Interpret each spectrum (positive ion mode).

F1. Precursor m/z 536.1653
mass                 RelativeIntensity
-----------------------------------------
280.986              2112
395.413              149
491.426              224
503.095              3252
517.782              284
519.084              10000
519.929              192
Likely siloxane background ion. A better scan would help confirm this. Confidence 0.93. It comes off at 1681 s.

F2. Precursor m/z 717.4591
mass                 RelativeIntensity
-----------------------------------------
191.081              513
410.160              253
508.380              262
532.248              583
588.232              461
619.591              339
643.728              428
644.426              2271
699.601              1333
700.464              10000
Tentative composition C42H61N4O6+. A better scan would help confirm this. Some main peaks are unassigned, so the spectrum may be mixed. It comes off at 1665 s.

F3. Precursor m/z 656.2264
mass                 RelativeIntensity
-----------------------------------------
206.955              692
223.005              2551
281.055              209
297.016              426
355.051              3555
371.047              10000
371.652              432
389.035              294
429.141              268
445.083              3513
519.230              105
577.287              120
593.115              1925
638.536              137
Likely siloxane background ion. A better scan would help confirm this. Confidence 0.93. It comes off at 1701 s.

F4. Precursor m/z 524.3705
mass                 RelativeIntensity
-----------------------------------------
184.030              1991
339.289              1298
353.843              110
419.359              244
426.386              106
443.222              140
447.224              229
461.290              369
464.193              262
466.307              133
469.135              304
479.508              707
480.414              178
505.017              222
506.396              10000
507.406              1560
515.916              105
Tentative composition C26H55NO7P+. A better scan would help confirm this. Some main peaks are unassigned, so the spectrum may be mixed. It comes off at 1704 s.

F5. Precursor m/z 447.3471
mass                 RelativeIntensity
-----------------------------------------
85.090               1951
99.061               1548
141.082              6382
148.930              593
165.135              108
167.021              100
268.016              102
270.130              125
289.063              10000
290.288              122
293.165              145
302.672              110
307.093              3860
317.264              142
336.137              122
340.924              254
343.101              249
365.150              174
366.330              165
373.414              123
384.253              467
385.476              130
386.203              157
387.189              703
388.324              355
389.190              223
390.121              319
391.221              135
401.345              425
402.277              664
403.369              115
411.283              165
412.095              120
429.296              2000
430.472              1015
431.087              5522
Tentative composition C28H47O4+. Another ion of the same compound would help confirm this. Some main peaks are unassigned, so the spectrum may be mixed. It comes off at 1678 s.

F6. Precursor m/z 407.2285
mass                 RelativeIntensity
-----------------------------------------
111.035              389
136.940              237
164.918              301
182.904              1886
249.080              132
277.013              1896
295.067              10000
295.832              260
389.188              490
Ion formula C20H39O4S2+; adduct and structure open. A better scan would help confirm this. Some main peaks are unassigned, so the spectrum may be mixed. It comes off at 1675 s.

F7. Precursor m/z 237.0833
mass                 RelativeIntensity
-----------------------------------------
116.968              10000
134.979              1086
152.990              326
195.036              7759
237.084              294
Reads as calcium adduct ion (CaC8H21O3S+). Confidence 0.93. It comes off at 1690 s.

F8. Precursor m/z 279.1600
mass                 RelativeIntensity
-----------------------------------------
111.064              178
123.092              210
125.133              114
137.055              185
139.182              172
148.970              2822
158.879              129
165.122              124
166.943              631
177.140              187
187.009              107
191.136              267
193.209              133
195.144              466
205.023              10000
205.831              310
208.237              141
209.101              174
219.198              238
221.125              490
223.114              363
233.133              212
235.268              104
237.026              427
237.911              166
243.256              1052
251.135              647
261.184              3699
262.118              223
Tentative composition C16H23O4+. A better scan would help confirm this. Some main peaks are unassigned, so the spectrum may be mixed. It comes off at 1684 s.

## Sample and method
Species: Mus musculus
Instrument: LTQ Orbitrap Velos
Preparation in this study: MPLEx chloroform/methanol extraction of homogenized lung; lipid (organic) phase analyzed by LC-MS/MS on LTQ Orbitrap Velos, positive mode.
Sample metadata: time: 4 days; material: lung; method: lipidomics LC-MS/MS positive mode, LTQ Orbitrap Velos
Study: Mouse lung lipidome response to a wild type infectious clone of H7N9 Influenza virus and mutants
Tags: omics, lipidomics, H7N9
Repository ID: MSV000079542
